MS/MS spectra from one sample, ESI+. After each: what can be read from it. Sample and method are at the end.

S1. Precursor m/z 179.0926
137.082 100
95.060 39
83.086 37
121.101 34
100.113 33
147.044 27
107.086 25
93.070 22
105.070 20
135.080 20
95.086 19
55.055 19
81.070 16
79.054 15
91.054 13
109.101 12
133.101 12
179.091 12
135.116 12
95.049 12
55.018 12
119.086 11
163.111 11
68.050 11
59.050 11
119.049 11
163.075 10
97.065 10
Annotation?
Ion C8H11N4O+, likely [M+H]+ of C8H10N4O; structure open. This scan alone may not settle the call. Retention 924 s.
Annotated peaks: 179.091 C8H11N4O+ precursor; 137.082 C6H9N4+ (C2H2O lost); 95.060 C5H7N2+ (C3H4N2O lost); 95.049 C6H7O+ (C2H4N4 lost); 83.086 C6H11+ (C2N4O lost); 81.070 C6H9+ (C2H2N4O lost); 79.054 C6H7+; 68.050 C4H6N+; 59.050 C3H7O+; 55.055 C4H7+; 55.018 C3H3O+

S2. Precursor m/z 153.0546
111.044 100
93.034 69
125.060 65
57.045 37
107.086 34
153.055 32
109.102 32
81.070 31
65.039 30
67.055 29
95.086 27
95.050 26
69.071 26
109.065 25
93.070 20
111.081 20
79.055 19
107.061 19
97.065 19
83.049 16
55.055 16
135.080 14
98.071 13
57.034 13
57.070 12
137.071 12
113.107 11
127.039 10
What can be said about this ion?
Ion C8H9O3+, likely [M+H]+ of C8H8O3; structure open. Retention 925 s.
Possible structures (probability): Vanillin, COc1cc(C=O)ccc1O as [M+H]+, p=0.44; methyl 3-formylcyclopenta-2,4-diene-1-carboxylate, COC(=O)C1C=CC(C=O)=C1 as [M+H]+, p=0.06; (3-hydroxy-4-methoxyphenyl)methanediol, COc1ccc(C(O)O)cc1O as [M+H-H2O]+, p=0.05; not listed, p=0.45
Annotated peaks: 153.055 C8H9O3+ precursor; 127.039 C6H7O3+ (C2H2 lost); 125.060 C7H9O2+ (CO lost); 111.044 C6H7O2+ (C2H2O lost); 109.065 C7H9O+ (CO2 lost); 97.065 C6H9O+ (C2O2 lost); 95.050 C6H7O+ (C2H2O2 lost); 93.034 C6H5O+ (C2H4O2 lost); 83.049 C5H7O+ (C3H2O2 lost); 81.070 C6H9+ (C2O3 lost); 79.055 C6H7+ (C2H2O3 lost); 69.071 C5H9+ (C3O3 lost); 67.055 C5H7+ (C3H2O3 lost); 65.039 C5H5+ (C3H4O3 lost); 57.034 C3H5O+ (C5H4O2 lost); 55.055 C4H7+ (C4H2O3 lost)

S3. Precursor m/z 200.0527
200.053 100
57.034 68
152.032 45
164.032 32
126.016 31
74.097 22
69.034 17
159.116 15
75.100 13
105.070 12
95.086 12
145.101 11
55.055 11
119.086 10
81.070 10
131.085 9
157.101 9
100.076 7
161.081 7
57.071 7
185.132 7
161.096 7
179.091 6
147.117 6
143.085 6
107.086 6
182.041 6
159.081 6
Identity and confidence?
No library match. Formula: undetermined. Mass differences fit 2 H2O to 164.032. By mass alone: 100.076 C5H10NO+, 69.034 C4H5O+. Retention 925 s.

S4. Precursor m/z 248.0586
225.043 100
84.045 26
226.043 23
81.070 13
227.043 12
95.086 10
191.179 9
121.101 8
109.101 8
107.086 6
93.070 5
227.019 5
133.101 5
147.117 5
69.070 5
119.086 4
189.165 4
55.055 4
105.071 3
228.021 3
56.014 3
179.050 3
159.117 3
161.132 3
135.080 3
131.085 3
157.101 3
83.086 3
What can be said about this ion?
Likely siloxane background ion. Retention 925 s.

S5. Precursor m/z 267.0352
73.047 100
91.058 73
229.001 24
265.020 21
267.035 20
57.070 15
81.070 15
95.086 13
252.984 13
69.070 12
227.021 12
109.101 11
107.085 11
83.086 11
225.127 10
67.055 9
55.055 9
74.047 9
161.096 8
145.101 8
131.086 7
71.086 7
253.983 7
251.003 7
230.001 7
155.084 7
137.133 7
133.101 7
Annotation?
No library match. Formula: undetermined. Retention 926 s.

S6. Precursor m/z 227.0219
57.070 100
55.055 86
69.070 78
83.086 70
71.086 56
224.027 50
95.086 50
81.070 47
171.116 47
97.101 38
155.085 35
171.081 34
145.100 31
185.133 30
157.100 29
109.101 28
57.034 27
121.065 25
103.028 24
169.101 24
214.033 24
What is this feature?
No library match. Formula: undetermined. By mass alone: 71.086 C5H11+, 57.034 C3H5O+. Retention 926 s.

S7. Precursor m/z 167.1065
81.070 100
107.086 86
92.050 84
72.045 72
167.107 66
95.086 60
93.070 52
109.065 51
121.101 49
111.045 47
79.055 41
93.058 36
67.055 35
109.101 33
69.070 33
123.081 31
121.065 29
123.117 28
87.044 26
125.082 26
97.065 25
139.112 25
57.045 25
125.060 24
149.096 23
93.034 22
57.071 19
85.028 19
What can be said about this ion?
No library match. Formula: undetermined. Mass differences fit CO to 139.112, C2H6O to 121.065, C4H8 to 111.045, C2H4O2 to 107.086. By mass alone: 149.096 C10H13O+, 139.112 C9H15O+, 125.060 C7H9O2+, 123.081 C8H11O+, 121.065 C8H9O+, 111.045 C6H7O2+, 109.101 C8H13+, 109.065 C7H9O+, 107.086 C8H11+, 97.065 C6H9O+, 95.086 C7H11+, 93.070 C7H9+, 93.034 C6H5O+, 92.050 C6H6N+, 87.044 C4H7O2+, 85.028 C4H5O2+, 69.070 C5H9+, 67.055 C5H7+. Retention 926 s.

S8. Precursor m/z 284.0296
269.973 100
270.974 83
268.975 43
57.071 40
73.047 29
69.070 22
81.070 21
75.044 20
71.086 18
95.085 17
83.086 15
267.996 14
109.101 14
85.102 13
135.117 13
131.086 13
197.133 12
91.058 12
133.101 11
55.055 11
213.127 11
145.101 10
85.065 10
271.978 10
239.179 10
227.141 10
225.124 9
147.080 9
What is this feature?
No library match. Formula: undetermined. By mass alone: 83.086 C6H11+, 81.070 C6H9+, 75.044 C3H7O2+, 71.086 C5H11+, 69.070 C5H9+, 55.055 C4H7+. Retention 926 s.

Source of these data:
Source given for the study: environmental samples
MS platform: Q Exactive HF
Preparation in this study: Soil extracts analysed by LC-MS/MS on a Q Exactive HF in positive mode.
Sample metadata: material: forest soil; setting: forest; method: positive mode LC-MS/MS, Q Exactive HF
Data set: Tuebingen Forest Soil Meta-Metabolome
Tags: Soil, Meta-Metabolome
